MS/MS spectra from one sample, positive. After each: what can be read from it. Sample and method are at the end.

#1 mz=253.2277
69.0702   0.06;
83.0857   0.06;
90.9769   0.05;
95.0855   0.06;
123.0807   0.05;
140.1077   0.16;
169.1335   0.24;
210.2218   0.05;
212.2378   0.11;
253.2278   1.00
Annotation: Tentative composition C15H29N2O+. Eluted at 5.3 min.
Fragment ions: 253.2278 precursor; 210.2218 C14H28N+ (HNCO lost); 169.1335 C9H17N2O+ (C6H12 lost); 140.1077 C8H14NO+; 123.0807 C8H11O+; 95.0855 C7H11+; 83.0857 C6H11+; 69.0702 C5H9+
Possible structures for C15H28N2O [M+H]+ (probability): bis(4-ethylpiperidin-1-yl)methanone, CCC1CCN(C(=O)N2CCC(CC)CC2)CC1: 13%; bis(3-ethylpiperidin-1-yl)methanone, CCC1CCCN(C(=O)N2CCCC(CC)C2)C1: 7%; 1-[(Z)-hept-4-enyl]-N,3-dimethylpiperidine-3-carboxamide, CCC=CCCCN1CCCC(C)(C(=O)NC)C1: 4%; CC1(C)C(NC(=O)C2CCC(CN)CC2)C1(C)C: 4%; not listed: 72%

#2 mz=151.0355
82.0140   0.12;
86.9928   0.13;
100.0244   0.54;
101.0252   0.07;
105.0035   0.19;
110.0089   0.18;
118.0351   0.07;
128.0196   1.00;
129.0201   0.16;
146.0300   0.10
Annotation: Probably not a sample metabolite as such: magnesium adduct ion, MgC5H7N2O2+. Eluted at 5.4 min.

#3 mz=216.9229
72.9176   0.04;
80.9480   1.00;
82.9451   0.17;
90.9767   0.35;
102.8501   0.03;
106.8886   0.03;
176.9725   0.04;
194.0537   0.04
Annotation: Probably not a sample metabolite as such: salt cluster ion, C2O2ClF3Na3+. Eluted at 5.6 min.

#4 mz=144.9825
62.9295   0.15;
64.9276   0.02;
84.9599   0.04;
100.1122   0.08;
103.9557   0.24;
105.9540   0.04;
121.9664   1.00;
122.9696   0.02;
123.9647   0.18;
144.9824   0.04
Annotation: Likely inorganic or metal-containing ion. Eluted at 5.3 min.

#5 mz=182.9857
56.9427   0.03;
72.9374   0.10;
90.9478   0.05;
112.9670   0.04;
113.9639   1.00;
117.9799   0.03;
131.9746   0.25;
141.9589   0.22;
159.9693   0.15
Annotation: Likely inorganic or metal-containing ion. Eluted at 5.3 min.

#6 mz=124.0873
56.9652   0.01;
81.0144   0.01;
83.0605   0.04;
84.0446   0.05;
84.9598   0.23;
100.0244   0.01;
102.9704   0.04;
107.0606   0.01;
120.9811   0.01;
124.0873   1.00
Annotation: Tentative composition C6H10N3+. The call may need more than this one scan. Eluted at 6.0 min.

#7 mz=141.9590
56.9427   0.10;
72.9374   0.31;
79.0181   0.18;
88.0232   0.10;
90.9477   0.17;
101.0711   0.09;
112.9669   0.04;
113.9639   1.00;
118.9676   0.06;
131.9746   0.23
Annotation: Likely inorganic or metal-containing ion. Eluted at 5.7 min.

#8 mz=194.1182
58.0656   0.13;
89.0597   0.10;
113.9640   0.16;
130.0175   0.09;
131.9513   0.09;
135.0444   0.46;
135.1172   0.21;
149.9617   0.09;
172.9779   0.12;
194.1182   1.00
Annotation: Likely formula C11H15NO2 ([M+H]+, ion C11H16NO2+). This scan alone may not settle the call. Eluted at 5.2 min.
Fragment ions: 194.1182 precursor; 135.1172 C10H15+ (CHNO2 lost); 135.0444 C8H7O2+ (C3H9N lost); 58.0656 C3H8N+

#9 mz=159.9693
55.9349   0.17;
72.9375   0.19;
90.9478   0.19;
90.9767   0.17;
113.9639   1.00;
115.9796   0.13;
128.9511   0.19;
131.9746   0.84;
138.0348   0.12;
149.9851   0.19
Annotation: Likely inorganic or metal-containing ion. Eluted at 5.2 min.

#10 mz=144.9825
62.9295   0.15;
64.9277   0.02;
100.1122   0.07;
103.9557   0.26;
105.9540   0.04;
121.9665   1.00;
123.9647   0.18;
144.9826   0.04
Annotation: Likely inorganic or metal-containing ion. Eluted at 6.0 min.

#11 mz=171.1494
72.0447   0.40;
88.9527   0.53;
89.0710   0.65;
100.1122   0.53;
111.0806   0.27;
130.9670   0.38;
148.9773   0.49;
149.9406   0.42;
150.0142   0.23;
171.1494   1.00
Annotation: Likely formula C9H18N2O ([M+H]+, ion C9H19N2O+). Eluted at 5.2 min.

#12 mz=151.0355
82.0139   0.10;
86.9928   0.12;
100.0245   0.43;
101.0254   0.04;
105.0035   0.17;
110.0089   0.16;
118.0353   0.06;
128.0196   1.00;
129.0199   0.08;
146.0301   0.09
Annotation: Probably not a sample metabolite as such: magnesium adduct ion, MgC5H7N2O2+. Eluted at 5.5 min.

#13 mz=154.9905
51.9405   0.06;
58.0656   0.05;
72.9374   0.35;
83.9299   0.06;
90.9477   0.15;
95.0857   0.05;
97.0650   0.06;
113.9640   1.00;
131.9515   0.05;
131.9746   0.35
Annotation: Likely inorganic or metal-containing ion. Eluted at 5.4 min.

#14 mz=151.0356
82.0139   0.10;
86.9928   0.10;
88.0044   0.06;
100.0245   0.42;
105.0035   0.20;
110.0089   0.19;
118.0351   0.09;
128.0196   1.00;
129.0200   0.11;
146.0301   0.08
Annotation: Probably not a sample metabolite as such: magnesium adduct ion, MgC5H7N2O2+. Eluted at 5.7 min.

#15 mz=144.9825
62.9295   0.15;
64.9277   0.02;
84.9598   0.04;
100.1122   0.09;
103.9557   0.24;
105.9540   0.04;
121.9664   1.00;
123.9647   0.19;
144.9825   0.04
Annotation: Likely inorganic or metal-containing ion. Eluted at 5.5 min.

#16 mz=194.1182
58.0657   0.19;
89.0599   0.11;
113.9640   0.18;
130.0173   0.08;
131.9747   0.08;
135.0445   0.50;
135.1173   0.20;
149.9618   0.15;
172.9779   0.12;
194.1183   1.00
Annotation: Likely formula C11H15NO2 ([M+H]+, ion C11H16NO2+). This scan alone may not settle the call. Eluted at 5.3 min.
Fragment ions: 194.1183 precursor; 135.1173 C10H15+ (CHNO2 lost); 135.0445 C8H7O2+ (C3H9N lost); 58.0657 C3H8N+

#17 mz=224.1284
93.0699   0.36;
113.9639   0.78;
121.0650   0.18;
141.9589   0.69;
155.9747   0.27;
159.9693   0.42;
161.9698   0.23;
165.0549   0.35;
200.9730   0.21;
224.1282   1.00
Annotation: The ion is C12H18NO3+. This scan alone may not settle the call. Much of the strong signal is not assigned to this ion. Eluted at 5.7 min.

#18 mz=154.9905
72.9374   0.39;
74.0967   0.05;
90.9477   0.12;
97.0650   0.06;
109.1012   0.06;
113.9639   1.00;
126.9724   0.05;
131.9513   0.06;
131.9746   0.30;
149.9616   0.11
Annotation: Likely inorganic or metal-containing ion. Eluted at 5.6 min.

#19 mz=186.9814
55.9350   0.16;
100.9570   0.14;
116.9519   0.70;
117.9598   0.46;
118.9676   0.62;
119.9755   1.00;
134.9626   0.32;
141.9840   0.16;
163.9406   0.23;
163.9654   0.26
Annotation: Likely inorganic or metal-containing ion. Eluted at 5.5 min.

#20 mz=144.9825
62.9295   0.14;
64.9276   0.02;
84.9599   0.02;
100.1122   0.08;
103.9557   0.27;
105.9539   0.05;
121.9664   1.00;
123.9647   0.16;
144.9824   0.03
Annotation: Likely inorganic or metal-containing ion. Eluted at 5.6 min.

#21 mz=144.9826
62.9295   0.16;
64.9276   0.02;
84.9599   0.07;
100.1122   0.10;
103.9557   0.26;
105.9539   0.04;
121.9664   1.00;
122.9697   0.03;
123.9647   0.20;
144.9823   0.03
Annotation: Likely inorganic or metal-containing ion. Eluted at 5.1 min.

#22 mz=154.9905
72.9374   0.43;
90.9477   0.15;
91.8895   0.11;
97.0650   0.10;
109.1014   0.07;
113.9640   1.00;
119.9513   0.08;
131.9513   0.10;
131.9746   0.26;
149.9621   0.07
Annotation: Likely inorganic or metal-containing ion. Eluted at 5.9 min.

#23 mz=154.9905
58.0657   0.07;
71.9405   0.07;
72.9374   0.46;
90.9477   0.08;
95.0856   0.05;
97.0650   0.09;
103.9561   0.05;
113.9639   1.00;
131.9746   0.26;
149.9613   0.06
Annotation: Likely inorganic or metal-containing ion. Eluted at 5.8 min.

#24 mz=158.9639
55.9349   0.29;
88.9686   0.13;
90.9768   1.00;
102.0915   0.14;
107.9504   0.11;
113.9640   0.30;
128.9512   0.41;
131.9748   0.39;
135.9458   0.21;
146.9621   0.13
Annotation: Likely inorganic or metal-containing ion. Eluted at 6.0 min.

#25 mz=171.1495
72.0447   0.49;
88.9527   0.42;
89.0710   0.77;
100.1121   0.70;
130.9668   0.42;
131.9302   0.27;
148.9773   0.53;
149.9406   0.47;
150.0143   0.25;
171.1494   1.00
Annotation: Likely formula C9H18N2O ([M+H]+, ion C9H19N2O+). Eluted at 5.4 min.

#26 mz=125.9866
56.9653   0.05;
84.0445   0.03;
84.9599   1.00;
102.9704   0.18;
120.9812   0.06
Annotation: Probably not a sample metabolite as such: calcium adduct ion, CaC3H4NO2+. Eluted at 5.5 min.

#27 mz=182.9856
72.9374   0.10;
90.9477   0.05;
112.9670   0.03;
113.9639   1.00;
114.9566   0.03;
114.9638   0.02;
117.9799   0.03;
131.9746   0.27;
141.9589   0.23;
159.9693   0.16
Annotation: Likely inorganic or metal-containing ion. Eluted at 5.5 min.

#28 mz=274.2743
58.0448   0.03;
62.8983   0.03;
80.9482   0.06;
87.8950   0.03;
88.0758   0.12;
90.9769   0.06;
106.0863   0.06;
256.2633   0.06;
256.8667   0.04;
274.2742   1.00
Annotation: The ion is C16H36NO2+. Eluted at 5.6 min.

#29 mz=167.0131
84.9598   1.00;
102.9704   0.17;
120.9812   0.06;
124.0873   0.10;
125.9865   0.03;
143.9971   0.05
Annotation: Likely inorganic or metal-containing ion. Eluted at 5.7 min.

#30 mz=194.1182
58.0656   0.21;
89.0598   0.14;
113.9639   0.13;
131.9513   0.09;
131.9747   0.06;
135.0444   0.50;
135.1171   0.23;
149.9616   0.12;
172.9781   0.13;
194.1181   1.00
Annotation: The ion is C11H16NO2+. This scan alone may not settle the call. Eluted at 5.7 min.
Fragment ions: 194.1181 precursor; 135.1171 C10H15+ (CHNO2 lost); 135.0444 C8H7O2+ (C3H9N lost); 58.0656 C3H8N+
Possible structures (probability): (3-carboxyphenyl)methyl-trimethylazanium, C[N+](C)(C)Cc1cccc(C(=O)O)c1 as [M]+: 20%; (4-carboxyphenyl)methyl-trimethylazanium, C[N+](C)(C)Cc1ccc(C(=O)O)cc1 as [M]+: 15%; 1,3-Benzodioxolylbutanamine, CCC(N)Cc1ccc2c(c1)OCO2 as [M+H]+: 10%; not listed: 55%

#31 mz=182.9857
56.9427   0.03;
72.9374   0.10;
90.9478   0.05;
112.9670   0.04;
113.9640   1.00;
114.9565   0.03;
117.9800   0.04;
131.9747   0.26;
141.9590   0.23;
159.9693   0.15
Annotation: Likely inorganic or metal-containing ion. Eluted at 5.7 min.

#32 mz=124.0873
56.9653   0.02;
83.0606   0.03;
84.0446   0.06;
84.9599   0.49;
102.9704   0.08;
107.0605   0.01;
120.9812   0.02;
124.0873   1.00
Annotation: Tentative composition C6H10N3+. The call may need more than this one scan. Eluted at 5.6 min.

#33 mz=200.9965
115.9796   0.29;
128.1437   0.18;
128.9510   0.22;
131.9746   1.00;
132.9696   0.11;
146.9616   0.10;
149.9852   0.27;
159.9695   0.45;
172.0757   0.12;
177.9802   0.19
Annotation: Likely inorganic or metal-containing ion. Eluted at 5.7 min.

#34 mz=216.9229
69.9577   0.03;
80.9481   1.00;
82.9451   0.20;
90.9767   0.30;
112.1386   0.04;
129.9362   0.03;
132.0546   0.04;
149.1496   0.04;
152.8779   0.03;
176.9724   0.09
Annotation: Probably not a sample metabolite as such: salt cluster ion, C2O2ClF3Na3+. Eluted at 5.4 min.

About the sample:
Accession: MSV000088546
